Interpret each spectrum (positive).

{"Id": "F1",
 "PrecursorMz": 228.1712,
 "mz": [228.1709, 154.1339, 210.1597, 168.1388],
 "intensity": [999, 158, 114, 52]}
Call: Tentative composition C14H23NNa+. This ion alone may not settle the call. Retention 292 s.

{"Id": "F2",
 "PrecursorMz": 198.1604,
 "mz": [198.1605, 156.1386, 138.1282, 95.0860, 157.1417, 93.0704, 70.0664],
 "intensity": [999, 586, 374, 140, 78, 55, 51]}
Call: Likely formula C10H19N3O ([M+H]+, ion C10H20N3O+). Confidence 0.90. Retention 298 s.
Fragment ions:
70.0664 C4H8N+
93.0704 C7H9+
95.0860 C7H11+
138.1282 C9H16N+ loss of CH4N2O
156.1386 C9H18NO+ loss of CH2N2
198.1605 C10H20N3O+ (precursor)

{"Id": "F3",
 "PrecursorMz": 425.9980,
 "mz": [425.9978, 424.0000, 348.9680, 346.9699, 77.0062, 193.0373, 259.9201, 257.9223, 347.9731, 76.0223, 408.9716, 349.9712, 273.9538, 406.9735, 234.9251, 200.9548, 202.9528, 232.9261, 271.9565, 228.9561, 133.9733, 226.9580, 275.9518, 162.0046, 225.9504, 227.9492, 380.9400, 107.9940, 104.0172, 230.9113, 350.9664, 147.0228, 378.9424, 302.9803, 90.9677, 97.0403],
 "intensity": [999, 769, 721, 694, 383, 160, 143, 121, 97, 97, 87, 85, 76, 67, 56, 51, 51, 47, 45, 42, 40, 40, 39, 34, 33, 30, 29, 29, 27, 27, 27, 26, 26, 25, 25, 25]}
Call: Likely inorganic or metal-containing ion. Confidence 0.80. Retention 311 s.

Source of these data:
Species: Aplysinella (sponge)
Study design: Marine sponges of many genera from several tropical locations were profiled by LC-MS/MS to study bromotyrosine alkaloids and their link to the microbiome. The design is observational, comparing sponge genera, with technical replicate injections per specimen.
Setting: Guam
Extract: dichloromethane-methanol (1:1)
Material: frozen sponge tissue
Method: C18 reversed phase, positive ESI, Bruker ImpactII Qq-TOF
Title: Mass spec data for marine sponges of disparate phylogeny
